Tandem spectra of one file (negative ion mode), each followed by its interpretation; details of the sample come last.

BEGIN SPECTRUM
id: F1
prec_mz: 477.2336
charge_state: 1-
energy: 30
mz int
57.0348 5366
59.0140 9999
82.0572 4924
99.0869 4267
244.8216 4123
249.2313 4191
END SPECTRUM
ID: Ion formula probably C22H37O11-. The spectrum may be mixed. It comes off at 18.4 min.

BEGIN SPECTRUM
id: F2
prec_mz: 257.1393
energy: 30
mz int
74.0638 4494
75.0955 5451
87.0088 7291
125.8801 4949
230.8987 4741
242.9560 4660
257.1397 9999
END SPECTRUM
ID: The ion is C13H21O5-. This scan alone may not settle the call. The spectrum may be mixed. It comes off at 18.4 min.

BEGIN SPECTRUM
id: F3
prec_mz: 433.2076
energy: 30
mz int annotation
59.0106 2379
59.0136 9999 C2H3O2-
63.9445 2641
126.9880 2021 CH3O7-
244.9765 4770
END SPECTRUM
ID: Ion formula probably C20H33O10-. This scan alone may not settle the call. Confidence 0.83. It comes off at 18.4 min.

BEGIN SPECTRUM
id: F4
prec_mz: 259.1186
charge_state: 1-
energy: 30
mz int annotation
51.0046 1675
59.0140 6586 C2H3O2-
87.0083 8642 C3H3O3-
99.0452 2457 C5H7O2-
259.1195 9999 C12H19O6- precursor
END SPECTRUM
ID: Ion C12H19O6-, likely [M+HCOO]- of C11H18O4; structure open. Confidence 0.80. It comes off at 18.4 min.

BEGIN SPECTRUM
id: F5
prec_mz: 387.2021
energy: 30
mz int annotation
59.0140 9999 C2H3O2-
87.0090 4191 C3H3O3-
113.0618 2890 C6H9O2-
136.0868 2278
141.0172 5122
387.2034 4780 C19H31O8- precursor
END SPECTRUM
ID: Ion formula probably C19H31O8-. Confidence 0.85. The spectrum may be mixed. It comes off at 18.4 min.

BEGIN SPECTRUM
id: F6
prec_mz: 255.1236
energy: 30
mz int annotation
162.0887 4865
173.0460 9999 C7H9O5- loss of C6H10
255.1249 5819 C13H19O5- precursor
END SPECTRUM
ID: Ion formula probably C13H19O5-. This scan alone may not settle the call. Confidence 0.87. The spectrum may be mixed. It comes off at 18.4 min.

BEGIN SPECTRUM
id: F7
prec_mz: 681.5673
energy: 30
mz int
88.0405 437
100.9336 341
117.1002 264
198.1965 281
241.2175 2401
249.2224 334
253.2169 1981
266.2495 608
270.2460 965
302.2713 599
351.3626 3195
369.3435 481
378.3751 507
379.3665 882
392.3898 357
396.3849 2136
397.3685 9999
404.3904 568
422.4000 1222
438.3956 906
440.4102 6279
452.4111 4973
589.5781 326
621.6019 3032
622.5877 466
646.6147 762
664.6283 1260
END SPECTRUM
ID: Formula candidates: C42H73N4O3- 0.14. The spectrum may be mixed. It comes off at 18.4 min.

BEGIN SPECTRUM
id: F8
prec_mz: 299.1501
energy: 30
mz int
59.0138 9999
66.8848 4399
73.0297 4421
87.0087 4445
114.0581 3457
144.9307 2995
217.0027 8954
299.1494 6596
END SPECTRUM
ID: Ion formula probably C15H23O6-. This ion alone may not settle the call. The spectrum may be mixed. It comes off at 18.4 min.

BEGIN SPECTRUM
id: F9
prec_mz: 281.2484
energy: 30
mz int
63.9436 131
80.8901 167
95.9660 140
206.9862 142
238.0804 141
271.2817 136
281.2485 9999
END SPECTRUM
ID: Ion formula probably C18H33O2-. Possibly formed in the source. It comes off at 18.4 min.

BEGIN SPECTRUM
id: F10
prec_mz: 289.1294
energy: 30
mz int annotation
59.0138 9999 C2H3O2-
60.0172 744
62.9325 579
127.9103 435
135.8948 636
204.9732 779
228.9747 568
289.1299 900 C13H21O7- precursor
END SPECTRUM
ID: Ion formula probably C13H21O7-. This scan alone may not settle the call. Confidence 0.79. The spectrum may be mixed. It comes off at 18.4 min.

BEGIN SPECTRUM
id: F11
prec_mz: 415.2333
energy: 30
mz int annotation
59.0138 9999 C2H3O2-
87.0086 1871 C3H3O3-
183.0635 1669
348.0447 1760
END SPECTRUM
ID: The ion is C21H35O8-. This scan alone may not settle the call. Confidence 0.96. The spectrum may be mixed. It comes off at 18.4 min.

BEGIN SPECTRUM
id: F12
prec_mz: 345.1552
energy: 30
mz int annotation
59.0138 9999 C2H3O2-
80.9204 2037
87.0086 2167 C3H3O3-
97.0657 2553 C6H9O-
99.0447 1828 C5H7O2-
273.8444 1976
345.1551 2036 C16H25O8- precursor
END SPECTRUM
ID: Ion formula probably C16H25O8-. Confidence 0.81. It comes off at 18.4 min.

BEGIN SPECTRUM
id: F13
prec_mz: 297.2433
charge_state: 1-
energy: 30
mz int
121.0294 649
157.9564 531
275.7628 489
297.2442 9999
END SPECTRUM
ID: The ion is C18H33O3-. This scan alone may not settle the call. It comes off at 18.4 min.

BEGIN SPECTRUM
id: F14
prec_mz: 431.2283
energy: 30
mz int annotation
59.0139 9999 C2H3O2-
87.0084 3474 C3H3O3-
284.2765 2981
327.2471 3276
END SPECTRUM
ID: Ion formula probably C21H35O9-. Confidence 0.56. It comes off at 18.4 min.

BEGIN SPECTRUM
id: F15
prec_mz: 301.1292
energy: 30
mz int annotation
59.0137 9999 C2H3O2-
73.9590 1998
87.0093 3215 C3H3O3-
99.0460 2265 C5H7O2-
112.8984 1867
114.8440 1797
121.0295 2925 C7H5O2-
238.1418 1752
END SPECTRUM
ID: Ion formula probably C14H21O7-. This scan alone may not settle the call. Confidence 0.88. The spectrum may be mixed. It comes off at 18.4 min.

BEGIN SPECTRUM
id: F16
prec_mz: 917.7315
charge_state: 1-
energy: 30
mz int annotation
168.0429 4707 C4H11NO4P-
313.9485 254
472.9526 252
843.5260 182
843.6953 9999 C48H96N2O7P- loss of C3H6O2
844.7022 2281
END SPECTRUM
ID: Tentatively the lipid SM 44:1;O3 (C49H99N2O7P, [M+CH3COO]-). Confidence 0.65. It comes off at 18.4 min.

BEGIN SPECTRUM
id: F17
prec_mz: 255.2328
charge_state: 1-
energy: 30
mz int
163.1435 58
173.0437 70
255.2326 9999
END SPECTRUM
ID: Ion formula probably C16H31O2-. This scan alone may not settle the call. It comes off at 18.4 min.

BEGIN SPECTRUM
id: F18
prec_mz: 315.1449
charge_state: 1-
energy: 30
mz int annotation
51.0144 1958
59.0138 9999 C2H3O2-
59.0428 1848
77.9549 2023
87.0085 4011 C3H3O3-
244.1504 1942
315.1438 3064 C15H23O7- precursor
END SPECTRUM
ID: The ion is C15H23O7-. This scan alone may not settle the call. Confidence 0.93. It comes off at 18.4 min.

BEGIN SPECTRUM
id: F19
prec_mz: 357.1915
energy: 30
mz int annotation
59.0138 9999 C2H3O2-
87.0087 6318 C3H3O3-
155.9538 4196
293.9661 4433
357.1939 7148 C18H29O7- precursor
END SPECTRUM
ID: Ion formula probably C18H29O7-. Confidence 0.89. It comes off at 18.4 min.

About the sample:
Organism: Caenorhabditis elegans
MS platform: Thermo Orbitrap ID-X Tribrid
Study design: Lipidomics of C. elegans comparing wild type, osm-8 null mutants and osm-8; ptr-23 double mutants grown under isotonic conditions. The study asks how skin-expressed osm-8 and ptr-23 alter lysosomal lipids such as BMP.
This injection: genotype: wild type; material: whole worms (day 1 adults); time: day 1 adult; medium: NGM plates with OP50, 51 mM NaCl; method: negative mode lipidomics, C18
Dataset: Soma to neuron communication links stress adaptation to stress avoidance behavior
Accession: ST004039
